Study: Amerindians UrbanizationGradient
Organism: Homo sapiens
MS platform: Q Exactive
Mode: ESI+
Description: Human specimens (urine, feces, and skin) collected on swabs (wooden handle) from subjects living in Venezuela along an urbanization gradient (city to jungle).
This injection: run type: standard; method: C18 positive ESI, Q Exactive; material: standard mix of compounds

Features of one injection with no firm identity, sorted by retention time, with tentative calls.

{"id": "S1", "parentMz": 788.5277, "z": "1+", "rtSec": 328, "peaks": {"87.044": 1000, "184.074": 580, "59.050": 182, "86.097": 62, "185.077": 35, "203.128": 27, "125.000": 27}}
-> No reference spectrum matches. Formula: undetermined. By mass alone: 87.044 C4H7O2+, 86.097 C5H12N+, 59.050 C3H7O+.

{"id": "S2", "parentMz": 380.3400, "z": "1+", "rtSec": 328, "peaks": {"195.123": [1000, "C8H19O5+"], "89.060": 998, "133.086": 488, "71.086": [142, "C5H11+"], "57.070": [122, "C4H9+"], "177.113": 110, "85.101": [107, "C6H13+"], "73.029": [103, "C3H5O2+"], "107.070": [93, "C4H11O3+"], "151.097": [79, "C6H15O4+"]}}
-> [M+NH4]+ of C20H42O5; a weak lead is 3,6,9,12-Tetraoxatetracosan-1-ol, CCCCCCCCCCCCOCCOCCOCCOCCO or something close to it.
Candidates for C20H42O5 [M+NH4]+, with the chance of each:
- 3,6,9,12-Tetraoxatetracosan-1-ol, CCCCCCCCCCCCOCCOCCOCCOCCO (0.68)
- 2-[2-[2-(2-dodecan-2-yloxyethoxy)ethoxy]ethoxy]ethanol, CCCCCCCCCCC(C)OCCOCCOCCOCCO (0.09)
- 2-[2-[2-(2-dodecan-3-yloxyethoxy)ethoxy]ethoxy]ethanol, CCCCCCCCCC(CC)OCCOCCOCCOCCO (0.06)
- other (0.17)

{"id": "S3", "parentMz": 468.3918, "z": "1+", "rtSec": 328, "peaks": {"89.060": 1000, "133.086": 482, "283.175": [225, "C12H27O7+"], "57.071": [209, "C4H9+"], "71.086": [201, "C5H11+"], "85.101": [168, "C6H13+"], "177.112": 139, "451.364": [67, "C24H51O7+ (NH3 lost)"], "73.029": [51, "C3H5O2+"], "257.249": [43, "C16H33O2+"]}}
-> [M+NH4]+ of C24H50O7; a weak lead is Hexaethylene glycol monododecyl ether, CCCCCCCCCCCCOCCOCCOCCOCCOCCOCCO or something close to it.
Candidates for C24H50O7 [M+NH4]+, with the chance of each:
- Hexaethylene glycol monododecyl ether, CCCCCCCCCCCCOCCOCCOCCOCCOCCOCCO (0.57)
- other (0.43)

{"id": "S4", "parentMz": 424.3668, "z": "1+", "rtSec": 329, "peaks": {"89.060": 1000, "133.086": 559, "239.149": [309, "C10H23O6+"], "57.070": [263, "C4H9+"], "71.086": [247, "C5H11+"], "85.101": [178, "C6H13+"], "407.337": [150, "C22H47O6+ (NH3 lost)"], "177.112": 98, "73.029": [42, "C3H5O2+"], "151.097": [41, "C6H15O4+"]}}
-> [M+NH4]+ of C22H46O6; a weak lead is Laureth-5, CCCCCCCCCCCCOCCOCCOCCOCCOCCO or something close to it.
Candidates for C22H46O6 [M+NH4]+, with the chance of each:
- Laureth-5, CCCCCCCCCCCCOCCOCCOCCOCCOCCO (0.69)
- CCCCCC(C)CCCCCOCCOCCOCCOCCOCCO (0.07)
- CCCCCCCCC(C)CCOCCOCCOCCOCCOCCO (0.06)
- CCCCCCC(C)CCCCOCCOCCOCCOCCOCCO (0.03)
- other (0.15)

{"id": "S5", "parentMz": 336.3117, "z": "1+", "rtSec": 329, "peaks": {"151.097": [1000, "C6H15O4+"], "89.060": 957, "73.029": [401, "C3H5O2+"], "71.086": [336, "C5H11+"], "85.101": [326, "C6H13+"], "57.070": [296, "C4H9+"], "133.086": 239, "179.092": 76, "95.086": [59, "C7H11+"], "57.034": [54, "C3H5O+"]}}
-> Likely Triethylene Glycol Monododecyl Ether, CCCCCCCCCCCCOCCOCCOCCO or a close isomer (C18H38O4, [M+NH4]+).
Candidates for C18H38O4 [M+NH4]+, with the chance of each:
- Triethylene Glycol Monododecyl Ether, CCCCCCCCCCCCOCCOCCOCCO (0.77)
- 2-[2-[2-(10-methylundecoxy)ethoxy]ethoxy]ethanol, CC(C)CCCCCCCCCOCCOCCOCCO (0.03)
- other (0.20)

{"id": "S6", "parentMz": 394.3566, "z": "1+", "rtSec": 329, "peaks": {"89.060": 1000, "195.123": [789, "C8H19O5+"], "71.086": [636, "C5H11+"], "57.070": [581, "C4H9+"], "133.086": 462, "85.101": [434, "C6H13+"], "377.328": [284, "C21H45O5+ (NH3 lost)"], "73.029": [108, "C3H5O2+"], "177.112": 91, "151.097": [77, "C6H15O4+"]}}
-> Ion C21H48NO5+, likely [M+NH4]+ of C21H44O5; structure open. This scan alone may not settle the call.
Candidates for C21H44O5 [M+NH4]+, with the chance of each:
- 2-[2-[2-(2-tridecoxyethoxy)ethoxy]ethoxy]ethanol, CCCCCCCCCCCCCOCCOCCOCCOCCO (0.10)
- 2-[2-[2-(2-tridecan-7-yloxyethoxy)ethoxy]ethoxy]ethanol, CCCCCCC(CCCCCC)OCCOCCOCCOCCO (0.05)
- CCCCCCCCCCCC(C)OCCOCCOCCOCCO (in silico) (0.04)
- other (0.81)

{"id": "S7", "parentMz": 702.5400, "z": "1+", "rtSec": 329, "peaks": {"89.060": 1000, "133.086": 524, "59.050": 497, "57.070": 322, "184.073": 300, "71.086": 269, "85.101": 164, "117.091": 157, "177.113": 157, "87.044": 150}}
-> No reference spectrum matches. Formula: undetermined. By mass alone: 89.060 C4H9O2+, 87.044 C4H7O2+, 85.101 C6H13+, 71.086 C5H11+, 59.050 C3H7O+, 57.070 C4H9+. Possible markers: 89.060 (polyethylene glycol unit).

{"id": "S8", "parentMz": 194.1200, "z": "1+", "rtSec": 330, "peaks": {"194.118": [1000, "C11H16NO2+ (precursor)"], "135.044": [517, "C8H7O2+ (C3H9N lost)"], "58.066": [177, "C3H8N+"], "89.060": 154, "138.066": 58, "135.117": [52, "C10H15+ (CHNO2 lost)"], "149.060": [40, "C9H9O2+ (C2H7N lost)"], "133.086": 34, "136.048": 21, "95.049": 20}}
-> Ion C11H16NO2+, likely [M+H]+ of C11H15NO2; structure open.
Candidates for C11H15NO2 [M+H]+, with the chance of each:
- Butyl 4-aminobenzoate, CCCCOC(=O)c1ccc(N)cc1 (0.20)
- pentyl pyridine-4-carboxylate, CCCCCOC(=O)c1ccncc1 (0.04)
- other (0.76)

{"id": "S9", "parentMz": 350.3273, "z": "1+", "rtSec": 330, "peaks": {"151.097": [1000, "C6H15O4+"], "89.060": 869, "71.086": [725, "C5H11+"], "57.070": [646, "C4H9+"], "85.101": [495, "C6H13+"], "133.086": 211, "333.301": [141, "C19H41O4+ (NH3 lost)"], "309.224": 125, "73.029": [122, "C3H5O2+"], "107.070": [64, "C4H11O3+"]}}
-> [M+NH4]+ of C19H40O4; a weak lead is 2-[2-(2-tridecoxyethoxy)ethoxy]ethanol, CCCCCCCCCCCCCOCCOCCOCCO or something close to it.
Candidates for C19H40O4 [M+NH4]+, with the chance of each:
- 2-[2-(2-tridecoxyethoxy)ethoxy]ethanol, CCCCCCCCCCCCCOCCOCCOCCO (0.58)
- 2-[2-[2-(11-methyldodecoxy)ethoxy]ethoxy]ethanol, CC(C)CCCCCCCCCCOCCOCCOCCO (0.07)
- other (0.35)

{"id": "S10", "parentMz": 684.4906, "z": "1+", "rtSec": 331, "peaks": {"57.034": [1000, "C3H5O+"], "59.050": [467, "C3H7O+"], "157.123": [352, "C9H17O2+"], "99.081": [173, "C6H11O+"], "87.044": [172, "C4H7O2+"], "91.058": 144, "115.075": [143, "C6H11O2+"], "359.028": 114, "117.091": [106, "C6H13O2+"], "239.095": 64}}
-> Tentative composition C34H70NO12+.

{"id": "S11", "parentMz": 658.5114, "z": "1+", "rtSec": 332, "peaks": {"89.060": [1000, "C4H9O2+"], "133.086": [654, "C6H13O3+"], "177.112": [192, "C8H17O4+"], "87.044": [96, "C4H7O2+"], "57.070": [94, "C4H9+"], "459.279": [79, "C20H43O11+"], "71.086": [65, "C5H11+"], "85.101": [53, "C6H13+"], "221.139": 35, "59.050": 34}}
-> Ion C33H72NO11+, likely [M+NH4]+ of C33H68O11; structure open.
Candidates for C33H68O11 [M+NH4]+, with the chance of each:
- C13-Alcohol-10-ethoxylate, CCCCCCCCCCCCCOCCOCCOCCOCCOCCOCCOCCOCCOCCOCCO (0.23)
- CCCCCCCCCCCC(C)OCCOCCOCCOCCOCCOCCOCCOCCOCCOCCO (0.20)
- CC(C)CCCCCCCCCCOCCOCCOCCOCCOCCOCCOCCOCCOCCOCCO (0.05)
- other (0.52)

{"id": "S12", "parentMz": 526.4337, "z": "1+", "rtSec": 332, "peaks": {"89.060": 1000, "133.086": 667, "327.202": [244, "C14H31O8+"], "177.112": 159, "71.086": [145, "C5H11+"], "57.070": [142, "C4H9+"], "85.101": [121, "C6H13+"], "87.044": [63, "C4H7O2+"], "509.407": [47, "C27H57O8+ (NH3 lost)"], "239.149": 33}}
-> [M+NH4]+ of C27H56O8; a weak lead is CCCCCCCCCCCCCOCCOCCOCCOCCOCCOCCOCCO or something close to it. This scan alone may not settle the call.
Candidates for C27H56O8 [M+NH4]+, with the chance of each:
- CCCCCCCCCCCCCOCCOCCOCCOCCOCCOCCOCCO (0.54)
- CC(C)CCCCCCCCCCOCCOCCOCCOCCOCCOCCOCCO (0.03)
- other (0.43)

{"id": "S13", "parentMz": 333.2998, "z": "1+", "rtSec": 334, "peaks": {"89.060": 1000, "151.097": [476, "C6H15O4+"], "57.070": [468, "C4H9+"], "71.086": [458, "C5H11+"], "85.101": [272, "C6H13+"], "133.086": 153, "107.070": [71, "C4H11O3+"], "91.054": [45, "C7H7+"], "240.269": 27, "69.070": 26}}
-> [M+H]+ of C19H40O4; a weak lead is 2-[2-(2-tridecoxyethoxy)ethoxy]ethanol, CCCCCCCCCCCCCOCCOCCOCCO or something close to it.
Candidates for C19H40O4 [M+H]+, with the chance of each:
- 2-[2-(2-tridecoxyethoxy)ethoxy]ethanol, CCCCCCCCCCCCCOCCOCCOCCO (0.65)
- 2-[2-[2-(11-methyldodecoxy)ethoxy]ethoxy]ethanol, CC(C)CCCCCCCCCCOCCOCCOCCO (0.04)
- other (0.31)

{"id": "S14", "parentMz": 377.3300, "z": "1+", "rtSec": 334, "peaks": {"89.060": 1000, "195.123": [488, "C8H19O5+"], "133.086": 434, "57.070": [277, "C4H9+"], "71.086": [260, "C5H11+"], "85.101": [181, "C6H13+"], "151.097": [131, "C6H15O4+"], "107.070": [82, "C4H11O3+"], "177.113": 67, "73.029": [41, "C3H5O2+"]}}
-> Ion C21H45O5+, likely [M+H]+ of C21H44O5; structure open.
Candidates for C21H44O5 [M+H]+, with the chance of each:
- 2-[2-[2-(2-tridecoxyethoxy)ethoxy]ethoxy]ethanol, CCCCCCCCCCCCCOCCOCCOCCOCCO (0.44)
- other (0.56)

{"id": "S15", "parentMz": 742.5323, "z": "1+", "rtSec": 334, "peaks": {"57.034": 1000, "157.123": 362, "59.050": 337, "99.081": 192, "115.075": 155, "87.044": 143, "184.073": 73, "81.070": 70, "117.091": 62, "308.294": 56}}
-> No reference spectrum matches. Formula: undetermined. By mass alone: 87.044 C4H7O2+, 81.070 C6H9+, 59.050 C3H7O+, 57.034 C3H5O+.

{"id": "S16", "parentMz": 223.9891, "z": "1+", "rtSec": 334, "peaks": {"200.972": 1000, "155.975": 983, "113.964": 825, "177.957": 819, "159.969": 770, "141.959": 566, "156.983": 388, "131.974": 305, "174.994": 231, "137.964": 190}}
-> Reads as inorganic or metal-containing ion.

{"id": "S17", "parentMz": 509.5054, "z": "1+", "rtSec": 336, "peaks": {"254.248": [1000, "C16H32NO+"], "282.279": [952, "C18H36NO+"], "281.295": [334, "C18H37N2+"], "253.264": [312, "C16H33N2+"], "271.275": [266, "C16H35N2O+"], "299.305": [236, "C18H39N2O+"], "89.060": 156, "255.230": 120, "509.505": [112, "C32H65N2O2+ (precursor)"], "310.309": [106, "C20H40NO+"]}}
-> Likely N-[2-(tetradecanoylamino)ethyl]hexadecanamide, CCCCCCCCCCCCCCCC(=O)NCCNC(=O)CCCCCCCCCCCCC or a close isomer (C32H64N2O2, [M+H]+).
Candidates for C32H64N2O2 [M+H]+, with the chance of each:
- N-[2-(tetradecanoylamino)ethyl]hexadecanamide, CCCCCCCCCCCCCCCC(=O)NCCNC(=O)CCCCCCCCCCCCC (0.78)
- other (0.22)

{"id": "S18", "parentMz": 565.5673, "z": "1+", "rtSec": 336, "peaks": {"282.279": [1000, "C18H36NO+"], "310.310": [979, "C20H40NO+"], "281.295": [324, "C18H37N2+"], "309.326": [299, "C20H41N2+"], "299.305": [240, "C18H39N2O+"], "327.337": [210, "C20H43N2O+"], "565.567": [110, "C36H73N2O2+ (precursor)"], "311.313": 83, "283.283": 67}}
-> Likely N-[2-(hexadecanoylamino)ethyl]octadecanamide, CCCCCCCCCCCCCCCCCC(=O)NCCNC(=O)CCCCCCCCCCCCCCC or a close isomer (C36H72N2O2, [M+H]+). Class: Fatty Acyls.
Candidates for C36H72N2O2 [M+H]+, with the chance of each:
- N-[2-(hexadecanoylamino)ethyl]octadecanamide, CCCCCCCCCCCCCCCCCC(=O)NCCNC(=O)CCCCCCCCCCCCCCC (0.73)
- other (0.27)

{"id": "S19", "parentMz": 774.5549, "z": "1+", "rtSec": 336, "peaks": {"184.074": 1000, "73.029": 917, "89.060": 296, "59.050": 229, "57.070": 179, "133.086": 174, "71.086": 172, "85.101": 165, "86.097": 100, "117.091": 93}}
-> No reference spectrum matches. Formula: undetermined. By mass alone: 89.060 C4H9O2+, 86.097 C5H12N+, 85.101 C6H13+, 73.029 C3H5O2+, 71.086 C5H11+, 59.050 C3H7O+, 57.070 C4H9+. Possible markers: 89.060 (polyethylene glycol unit).

{"id": "S20", "parentMz": 554.4271, "z": "1+", "rtSec": 337, "peaks": {"73.029": [1000, "C3H5O2+"], "89.060": [785, "C4H9O2+"], "133.086": [567, "C6H13O3+"], "71.086": [439, "C5H11+"], "57.070": [437, "C4H9+"], "85.101": [331, "C6H13+"], "327.202": [208, "C14H31O8+"], "177.112": [172, "C8H17O4+"], "282.279": [113, "C18H36NO+"], "554.427": [102, "C28H60NO9+ (precursor)"]}}
-> Ion C28H60NO9+, likely [M+NH4]+ of C28H56O9; structure open. This scan alone may not settle the call.
Candidates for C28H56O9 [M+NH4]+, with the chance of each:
- CCCCCCCCCCCCCC(=O)OCCOCCOCCOCCOCCOCCOCCO (0.21)
- other (0.79)

{"id": "S21", "parentMz": 730.5300, "z": "1+", "rtSec": 337, "peaks": {"73.029": [1000, "C3H5O2+"], "87.044": [660, "C4H7O2+"], "89.060": [395, "C4H9O2+"], "71.086": [229, "C5H11+"], "57.070": [223, "C4H9+"], "133.086": [217, "C6H13O3+"], "59.050": [215, "C3H7O+"], "184.074": 206, "85.101": [131, "C6H13+"], "117.091": [81, "C6H13O2+"]}}
-> [M+NH4]+ of C36H72O13; a weak lead is CCCCCCCCCCCCCC(=O)OCCOCCOCCOCCOCCOCCOCCOCCOCCOCCOCCO or something close to it. This scan alone may not settle the call.
Candidates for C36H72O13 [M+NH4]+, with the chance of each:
- CCCCCCCCCCCCCC(=O)OCCOCCOCCOCCOCCOCCOCCOCCOCCOCCOCCO (0.51)
- other (0.49)

{"id": "S22", "parentMz": 466.3739, "z": "1+", "rtSec": 339, "peaks": {"89.060": 1000, "133.086": 718, "73.029": [713, "C3H5O2+"], "239.149": [692, "C10H23O6+"], "71.086": [579, "C5H11+"], "57.070": [506, "C4H9+"], "85.101": [380, "C6H13+"], "421.353": [221, "C23H49O6+ (CH3NO lost)"], "177.112": 143, "151.097": [54, "C6H15O4+"]}}
-> Ion C24H52NO7+, likely [M+NH4]+ of C24H48O7; structure open. This scan alone may not settle the call.
Candidates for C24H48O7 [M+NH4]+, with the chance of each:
- CCCCCCCCCCCCCC(=O)OCCOCCOCCOCCOCCO (0.06)
- CCCCCCCCCCCCCOCCOCCOCCOCCOCCOC=O (in silico) (0.05)
- CCCCCCCCCCCCOCCOCCOCCOCCOCCOC(C)=O (0.03)
- other (0.86)

{"id": "S23", "parentMz": 800.5728, "z": "1+", "rtSec": 339, "peaks": {"57.034": [1000, "C3H5O+"], "59.050": [695, "C3H7O+"], "157.123": [341, "C9H17O2+"], "99.081": [199, "C6H11O+"], "184.074": [189, "C5H15NO4P+"], "87.044": [187, "C4H7O2+"], "115.075": [186, "C6H11O2+"], "117.091": [161, "C6H13O2+"], "81.070": [84, "C6H9+"], "175.133": [65, "C9H19O3+"]}}
-> Tentative composition C44H83NO9P+. This scan alone may not settle the call.

{"id": "S24", "parentMz": 510.4008, "z": "1+", "rtSec": 340, "peaks": {"89.060": [1000, "C4H9O2+"], "73.029": [790, "C3H5O2+"], "133.086": [646, "C6H13O3+"], "283.175": [406, "C12H27O7+"], "71.086": [375, "C5H11+"], "57.070": [364, "C4H9+"], "85.101": [264, "C6H13+"], "177.112": [198, "C8H17O4+"], "254.247": [171, "C16H32NO+"], "282.278": 145}}
-> Ion C26H56NO8+, likely [M+NH4]+ of C26H52O8; structure open.
Candidates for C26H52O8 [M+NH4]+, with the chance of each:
- CCCCCCCCCCCCCC(=O)OCCOCCOCCOCCOCCOCCO (0.30)
- other (0.70)

{"id": "S25", "parentMz": 356.3163, "z": "1+", "rtSec": 340, "peaks": {"310.310": [1000, "C20H40NO+ (CH2O2 lost)"], "73.029": [618, "C3H5O2+"], "97.101": [406, "C7H13+"], "83.086": [368, "C6H11+"], "95.086": [359, "C7H11+"], "89.060": 338, "69.070": [329, "C5H9+"], "293.284": [317, "C20H37O+ (CH5NO2 lost)"], "338.342": 302, "57.070": [267, "C4H9+"]}}
-> Ion C21H42NO3+, likely [M+H]+ of C21H41NO3; structure open.

{"id": "S26", "parentMz": 584.4743, "z": "1+", "rtSec": 341, "peaks": {"89.060": [1000, "C4H9O2+"], "133.086": [612, "C6H13O3+"], "371.229": [177, "C16H35O9+"], "177.112": [161, "C8H17O4+"], "87.044": [80, "C4H7O2+"], "59.050": [61, "C3H7O+"], "71.086": [61, "C5H11+"], "282.276": 55, "57.070": [54, "C4H9+"], "283.283": 47}}
-> [M+NH4]+ of C30H62O9; a weak lead is CCCCCCCCCCCCCCOCCOCCOCCOCCOCCOCCOCCOCCO or something close to it.
Candidates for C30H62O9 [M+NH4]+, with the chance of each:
- CCCCCCCCCCCCCCOCCOCCOCCOCCOCCOCCOCCOCCO (0.62)
- other (0.38)

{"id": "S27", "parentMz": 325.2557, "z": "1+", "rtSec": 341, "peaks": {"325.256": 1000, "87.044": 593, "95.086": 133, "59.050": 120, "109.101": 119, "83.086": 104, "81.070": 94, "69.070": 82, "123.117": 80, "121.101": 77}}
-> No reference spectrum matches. Formula: undetermined. By mass alone: 109.101 C8H13+, 95.086 C7H11+, 87.044 C4H7O2+, 83.086 C6H11+, 81.070 C6H9+, 69.070 C5H9+, 59.050 C3H7O+.

{"id": "S28", "parentMz": 540.4478, "z": "1+", "rtSec": 342, "peaks": {"89.060": 1000, "133.086": 670, "327.201": [219, "C14H31O8+"], "177.112": 177, "71.086": [173, "C5H11+"], "340.321": 166, "57.070": [152, "C4H9+"], "85.101": [137, "C6H13+"], "123.117": [77, "C9H15+"], "283.262": [75, "C18H35O2+"]}}
-> [M+NH4]+ of C28H58O8; a weak lead is CCCCCCCCCCCCCCOCCOCCOCCOCCOCCOCCOCCO or something close to it.
Candidates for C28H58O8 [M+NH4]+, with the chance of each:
- CCCCCCCCCCCCCCOCCOCCOCCOCCOCCOCCOCCO (0.57)
- other (0.43)

{"id": "S29", "parentMz": 408.3690, "z": "1+", "rtSec": 342, "peaks": {"89.060": 1000, "195.123": [972, "C8H19O5+"], "133.086": 489, "57.070": [136, "C4H9+"], "71.086": [94, "C5H11+"], "177.112": 92, "107.070": [91, "C4H11O3+"], "85.101": [75, "C6H13+"], "151.097": [74, "C6H15O4+"], "196.126": 46}}
-> [M+NH4]+ of C22H46O5; a weak lead is 2-[2-[2-(2-tetradecoxyethoxy)ethoxy]ethoxy]ethanol, CCCCCCCCCCCCCCOCCOCCOCCOCCO or something close to it. Class: Organooxygen compounds.
Candidates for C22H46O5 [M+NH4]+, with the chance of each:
- 2-[2-[2-(2-tetradecoxyethoxy)ethoxy]ethoxy]ethanol, CCCCCCCCCCCCCCOCCOCCOCCOCCO (0.64)
- other (0.36)

{"id": "S30", "parentMz": 364.3427, "z": "1+", "rtSec": 342, "peaks": {"151.097": [1000, "C6H15O4+"], "89.060": 841, "133.086": 134, "57.070": [71, "C4H9+"], "107.070": [66, "C4H11O3+"], "71.086": [66, "C5H11+"], "85.101": [40, "C6H13+"], "152.100": 31, "73.029": 26}}
-> [M+NH4]+ of C20H42O4; a weak lead is 2-[2-(2-tetradecoxyethoxy)ethoxy]ethanol, CCCCCCCCCCCCCCOCCOCCOCCO or something close to it. Class: Organooxygen compounds.
Candidates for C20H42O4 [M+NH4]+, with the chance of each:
- 2-[2-(2-tetradecoxyethoxy)ethoxy]ethanol, CCCCCCCCCCCCCCOCCOCCOCCO (0.59)
- other (0.41)

{"id": "S31", "parentMz": 537.5350, "z": "1+", "rtSec": 343, "peaks": {"282.279": [1000, "C18H36NO+"], "281.295": [302, "C18H37N2+"], "299.305": [232, "C18H39N2O+"], "283.282": 70, "537.537": [57, "C34H69N2O2+ (precursor)"]}}
-> [M+H]+ of C34H68N2O2; a weak lead is N-[2-(hexadecanoylamino)ethyl]hexadecanamide, CCCCCCCCCCCCCCCC(=O)NCCNC(=O)CCCCCCCCCCCCCCC or something close to it.
Candidates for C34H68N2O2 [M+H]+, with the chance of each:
- N-[2-(hexadecanoylamino)ethyl]hexadecanamide, CCCCCCCCCCCCCCCC(=O)NCCNC(=O)CCCCCCCCCCCCCCC (0.68)
- other (0.32)

{"id": "S32", "parentMz": 858.6147, "z": "1+", "rtSec": 343, "peaks": {"59.050": [1000, "C3H7O+"], "57.034": [835, "C3H5O+"], "157.123": [280, "C9H17O2+"], "99.081": [197, "C6H11O+"], "115.075": [196, "C6H11O2+"], "87.044": [189, "C4H7O2+"], "117.091": [188, "C6H13O2+"], "184.073": 108, "175.133": [101, "C9H19O3+"], "101.096": [84, "C6H13O+"]}}
-> Tentative composition C43H88NO15+.

{"id": "S33", "parentMz": 593.5972, "z": "1+", "rtSec": 345, "peaks": {"310.310": [1000, "C20H40NO+"], "309.326": [311, "C20H41N2+"], "327.337": [242, "C20H43N2O+"], "87.044": [77, "C4H7O2+"], "59.050": [69, "C3H7O+"], "311.313": 63, "593.597": [54, "C38H77N2O2+ (precursor)"], "89.060": 42, "133.086": 26, "95.085": 24}}
-> Likely CCCCCCCCCCCCCCCCCC(=O)NCCNC(=O)CCCCCCCCCCCCCCCCC or a close isomer (C38H76N2O2, [M+H]+).
Candidates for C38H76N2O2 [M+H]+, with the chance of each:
- CCCCCCCCCCCCCCCCCC(=O)NCCNC(=O)CCCCCCCCCCCCCCCCC (0.75)
- other (0.25)

{"id": "S34", "parentMz": 916.6561, "z": "1+", "rtSec": 346, "peaks": {"57.034": [1000, "C3H5O+"], "59.050": [466, "C3H7O+"], "157.123": [346, "C9H17O2+"], "99.081": [211, "C6H11O+"], "115.075": [177, "C6H11O2+"], "87.044": [162, "C4H7O2+"], "117.091": [101, "C6H13O2+"], "81.070": [78, "C6H9+"], "101.096": [68, "C6H13O+"], "97.065": [62, "C6H9O+"]}}
-> [M+NH4]+ of C46H90O16; a weak lead is CCCCCCCCC=CCCCCCCCC(=O)OCCOCCOCCOCCOCCOCCOCCOCCOCCOCCOCCOCCOCCOCCO or something close to it. This scan alone may not settle the call.
Candidates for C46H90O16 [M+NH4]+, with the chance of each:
- CCCCCCCCC=CCCCCCCCC(=O)OCCOCCOCCOCCOCCOCCOCCOCCOCCOCCOCCOCCOCCOCCO (0.65)
- other (0.35)
